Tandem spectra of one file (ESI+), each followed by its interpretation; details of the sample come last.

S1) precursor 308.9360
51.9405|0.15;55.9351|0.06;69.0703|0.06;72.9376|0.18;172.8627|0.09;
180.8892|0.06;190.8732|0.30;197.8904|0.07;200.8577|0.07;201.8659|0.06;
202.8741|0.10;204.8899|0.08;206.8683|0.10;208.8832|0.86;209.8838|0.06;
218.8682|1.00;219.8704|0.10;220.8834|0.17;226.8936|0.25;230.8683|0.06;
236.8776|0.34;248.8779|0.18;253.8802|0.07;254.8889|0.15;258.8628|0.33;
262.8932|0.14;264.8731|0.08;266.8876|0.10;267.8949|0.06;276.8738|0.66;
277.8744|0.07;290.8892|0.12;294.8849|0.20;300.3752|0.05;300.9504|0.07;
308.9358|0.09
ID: Reads as inorganic or metal-containing ion. Confidence 0.80. The spectrum may be mixed. It comes off at 40 s. Energy setting: 40.

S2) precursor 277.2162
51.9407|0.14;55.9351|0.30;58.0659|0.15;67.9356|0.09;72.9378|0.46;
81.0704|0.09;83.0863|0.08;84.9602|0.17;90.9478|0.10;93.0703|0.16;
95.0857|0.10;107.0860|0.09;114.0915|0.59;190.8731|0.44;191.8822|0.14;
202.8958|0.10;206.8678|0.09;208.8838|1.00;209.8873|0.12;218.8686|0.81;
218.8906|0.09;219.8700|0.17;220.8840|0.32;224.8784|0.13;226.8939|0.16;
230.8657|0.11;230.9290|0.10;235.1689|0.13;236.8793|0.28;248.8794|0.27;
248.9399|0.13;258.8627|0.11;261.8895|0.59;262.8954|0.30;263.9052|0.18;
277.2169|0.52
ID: Reads as inorganic or metal-containing ion. Confidence 0.80. The spectrum may be mixed. It comes off at 40 s. Energy setting: 40.

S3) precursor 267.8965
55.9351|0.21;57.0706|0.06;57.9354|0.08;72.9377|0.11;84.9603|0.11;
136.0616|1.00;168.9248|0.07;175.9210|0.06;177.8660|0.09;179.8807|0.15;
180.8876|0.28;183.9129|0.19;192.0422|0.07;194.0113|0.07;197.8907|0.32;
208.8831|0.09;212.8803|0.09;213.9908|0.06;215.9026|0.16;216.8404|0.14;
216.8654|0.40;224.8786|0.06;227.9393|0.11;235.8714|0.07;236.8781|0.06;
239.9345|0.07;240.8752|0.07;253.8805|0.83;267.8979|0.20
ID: Reads as inorganic or metal-containing ion. Confidence 0.80. The spectrum may be mixed. It comes off at 41 s. Energy setting: 40.

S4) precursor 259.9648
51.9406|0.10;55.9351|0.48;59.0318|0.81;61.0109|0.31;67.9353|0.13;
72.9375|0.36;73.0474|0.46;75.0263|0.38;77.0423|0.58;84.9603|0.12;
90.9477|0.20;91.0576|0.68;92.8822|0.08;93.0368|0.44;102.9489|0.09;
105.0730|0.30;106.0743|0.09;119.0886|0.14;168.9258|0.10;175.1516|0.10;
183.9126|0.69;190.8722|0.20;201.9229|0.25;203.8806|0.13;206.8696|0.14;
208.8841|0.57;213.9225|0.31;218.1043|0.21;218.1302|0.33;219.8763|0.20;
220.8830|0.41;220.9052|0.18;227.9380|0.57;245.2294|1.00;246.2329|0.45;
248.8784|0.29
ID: Probably not a sample metabolite as such: iron adduct ion, FeC4H12O7S+. Confidence 0.86. The spectrum may be mixed. It comes off at 41 s. Energy setting: 40.

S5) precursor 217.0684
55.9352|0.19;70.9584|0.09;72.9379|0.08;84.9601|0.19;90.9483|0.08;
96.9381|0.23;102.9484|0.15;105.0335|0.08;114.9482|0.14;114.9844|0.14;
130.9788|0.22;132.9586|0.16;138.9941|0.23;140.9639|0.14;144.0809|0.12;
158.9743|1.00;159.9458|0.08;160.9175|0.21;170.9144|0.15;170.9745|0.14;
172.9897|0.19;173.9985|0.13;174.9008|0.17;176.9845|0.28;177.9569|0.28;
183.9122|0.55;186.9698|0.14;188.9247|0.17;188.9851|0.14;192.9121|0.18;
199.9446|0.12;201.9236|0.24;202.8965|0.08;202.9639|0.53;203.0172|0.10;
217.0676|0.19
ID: Reads as inorganic or metal-containing ion. Confidence 0.80. The spectrum may be mixed. It comes off at 41 s. Energy setting: 40.

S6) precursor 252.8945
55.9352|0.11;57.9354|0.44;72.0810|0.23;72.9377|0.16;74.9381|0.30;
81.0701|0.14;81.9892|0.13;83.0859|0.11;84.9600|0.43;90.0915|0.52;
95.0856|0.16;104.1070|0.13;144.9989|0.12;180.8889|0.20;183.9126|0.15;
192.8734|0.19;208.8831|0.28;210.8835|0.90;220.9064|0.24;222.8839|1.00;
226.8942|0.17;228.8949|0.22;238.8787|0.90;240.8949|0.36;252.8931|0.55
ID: Reads as inorganic or metal-containing ion. Confidence 0.80. The spectrum may be mixed. It comes off at 41 s. Energy setting: 40.

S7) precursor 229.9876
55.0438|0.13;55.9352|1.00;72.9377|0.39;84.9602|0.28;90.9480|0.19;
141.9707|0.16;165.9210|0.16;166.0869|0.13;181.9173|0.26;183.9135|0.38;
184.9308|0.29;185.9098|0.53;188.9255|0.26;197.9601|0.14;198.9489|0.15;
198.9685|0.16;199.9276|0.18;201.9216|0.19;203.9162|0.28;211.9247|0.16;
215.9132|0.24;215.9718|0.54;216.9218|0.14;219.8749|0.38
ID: Reads as inorganic or metal-containing ion. Confidence 0.80. The spectrum may be mixed. It comes off at 41 s. Energy setting: 40.

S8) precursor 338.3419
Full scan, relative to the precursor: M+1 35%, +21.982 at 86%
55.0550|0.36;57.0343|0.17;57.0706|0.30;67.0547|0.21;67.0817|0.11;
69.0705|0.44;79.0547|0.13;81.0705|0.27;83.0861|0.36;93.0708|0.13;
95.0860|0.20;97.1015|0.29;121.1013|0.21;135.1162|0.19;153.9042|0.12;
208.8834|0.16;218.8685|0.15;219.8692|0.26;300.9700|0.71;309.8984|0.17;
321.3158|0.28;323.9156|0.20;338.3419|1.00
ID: Composition C22H44NO+; not identified further. Confidence 0.91. It comes off at 41 s. Energy setting: 40.
Peak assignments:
- m/z 55.0550 C4H7+
- m/z 57.0343 C3H5O+
- m/z 57.0706 C4H9+
- m/z 67.0547 C5H7+
- m/z 69.0705 C5H9+
- m/z 79.0547 C6H7+
- m/z 81.0705 C6H9+
- m/z 83.0861 C6H11+
- m/z 93.0708 C7H9+
- m/z 95.0860 C7H11+
- m/z 97.1015 C7H13+
- m/z 121.1013 C9H13+
- m/z 321.3158 C22H41O+ (loss of NH3)
- m/z 338.3419 precursor

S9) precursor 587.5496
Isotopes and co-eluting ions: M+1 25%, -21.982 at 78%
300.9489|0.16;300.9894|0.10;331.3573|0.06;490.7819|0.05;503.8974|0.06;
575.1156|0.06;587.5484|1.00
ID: Ion formula probably C36H72N2NaO2+. This ion alone may not settle the call. It comes off at 41 s. Energy setting: 40.

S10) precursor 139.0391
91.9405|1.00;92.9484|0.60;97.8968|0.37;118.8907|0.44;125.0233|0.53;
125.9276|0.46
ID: Ion formula probably C7H7O3+. A better scan would help confirm this. Much of the strong signal is not assigned to this ion. The spectrum may be mixed. It comes off at 41 s. Energy setting: 40.

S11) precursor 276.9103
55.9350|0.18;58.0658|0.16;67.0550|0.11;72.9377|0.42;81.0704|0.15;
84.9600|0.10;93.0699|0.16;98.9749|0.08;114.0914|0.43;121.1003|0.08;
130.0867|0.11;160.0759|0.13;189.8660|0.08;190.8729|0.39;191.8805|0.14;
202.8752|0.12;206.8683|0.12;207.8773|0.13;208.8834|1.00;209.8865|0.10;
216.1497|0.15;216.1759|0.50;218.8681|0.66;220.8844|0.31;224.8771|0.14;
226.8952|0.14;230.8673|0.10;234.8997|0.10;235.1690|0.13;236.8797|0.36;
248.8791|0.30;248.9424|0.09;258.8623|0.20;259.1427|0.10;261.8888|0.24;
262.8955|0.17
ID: Reads as inorganic or metal-containing ion. Confidence 0.80. The spectrum may be mixed. It comes off at 41 s. Energy setting: 40.

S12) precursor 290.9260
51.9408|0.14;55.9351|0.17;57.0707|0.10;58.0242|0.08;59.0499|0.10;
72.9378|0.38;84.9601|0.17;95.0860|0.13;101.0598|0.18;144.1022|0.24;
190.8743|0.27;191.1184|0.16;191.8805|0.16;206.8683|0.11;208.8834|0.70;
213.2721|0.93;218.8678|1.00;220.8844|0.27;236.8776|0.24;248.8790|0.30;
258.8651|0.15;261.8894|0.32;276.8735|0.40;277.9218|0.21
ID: Reads as inorganic or metal-containing ion. Confidence 0.80. The spectrum may be mixed. It comes off at 41 s. Energy setting: 40.

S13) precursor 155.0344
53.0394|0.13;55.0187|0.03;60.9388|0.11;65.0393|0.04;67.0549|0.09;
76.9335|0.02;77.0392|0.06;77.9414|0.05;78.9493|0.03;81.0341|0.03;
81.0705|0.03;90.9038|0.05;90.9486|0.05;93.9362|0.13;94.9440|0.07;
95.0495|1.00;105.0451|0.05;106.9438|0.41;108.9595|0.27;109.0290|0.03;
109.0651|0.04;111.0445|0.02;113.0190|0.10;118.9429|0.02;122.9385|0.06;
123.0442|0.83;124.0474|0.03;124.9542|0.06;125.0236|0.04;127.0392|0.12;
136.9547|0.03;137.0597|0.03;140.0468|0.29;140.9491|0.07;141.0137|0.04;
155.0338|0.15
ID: Likely formula C7H6O4 ([M+H]+, ion C7H7O4+). The spectrum may be mixed. It comes off at 42 s. Energy setting: 40.

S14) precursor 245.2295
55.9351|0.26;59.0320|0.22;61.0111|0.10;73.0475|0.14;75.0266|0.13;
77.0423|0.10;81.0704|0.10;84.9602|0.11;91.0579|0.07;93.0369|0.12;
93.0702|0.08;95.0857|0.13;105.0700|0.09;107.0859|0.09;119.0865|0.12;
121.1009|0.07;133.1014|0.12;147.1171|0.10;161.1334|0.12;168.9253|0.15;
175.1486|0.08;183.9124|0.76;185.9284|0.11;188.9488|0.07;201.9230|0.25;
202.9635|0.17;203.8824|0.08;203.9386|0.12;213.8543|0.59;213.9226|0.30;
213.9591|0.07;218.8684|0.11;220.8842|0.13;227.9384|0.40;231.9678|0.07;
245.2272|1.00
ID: No formula scored well. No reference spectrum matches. The spectrum may be mixed. It comes off at 42 s. Energy setting: 40.

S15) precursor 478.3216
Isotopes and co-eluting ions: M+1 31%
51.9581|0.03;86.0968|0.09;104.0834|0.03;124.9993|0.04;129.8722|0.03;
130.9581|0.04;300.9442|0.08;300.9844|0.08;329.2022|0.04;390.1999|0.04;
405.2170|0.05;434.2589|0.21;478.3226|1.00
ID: Likely formula C33H39N3 ([M+H]+, ion C33H40N3+). It comes off at 42 s. Energy setting: 40.

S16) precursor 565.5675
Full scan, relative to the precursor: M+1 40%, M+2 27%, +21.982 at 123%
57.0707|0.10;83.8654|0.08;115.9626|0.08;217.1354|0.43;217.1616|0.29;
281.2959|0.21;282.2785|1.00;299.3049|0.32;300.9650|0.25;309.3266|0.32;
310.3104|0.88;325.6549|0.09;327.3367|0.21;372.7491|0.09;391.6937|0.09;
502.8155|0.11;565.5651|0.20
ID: Composition C36H73N2O2+; not identified further. A better scan would help confirm this. It comes off at 42 s. Energy setting: 40.

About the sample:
Sample origin: Triticum aestivum
MS platform: Thermo Q Exactive HF-X Orbitrap
Sample metadata: strain: Zhoumai 22; material: grain; extract: 80% methanol; method: positive polarity, C18; chromatography: Reversed phase; Thermo Hypersil GOLD C18 (100 x 2.1mm, 1.9um); cultivar: ZM22
Study: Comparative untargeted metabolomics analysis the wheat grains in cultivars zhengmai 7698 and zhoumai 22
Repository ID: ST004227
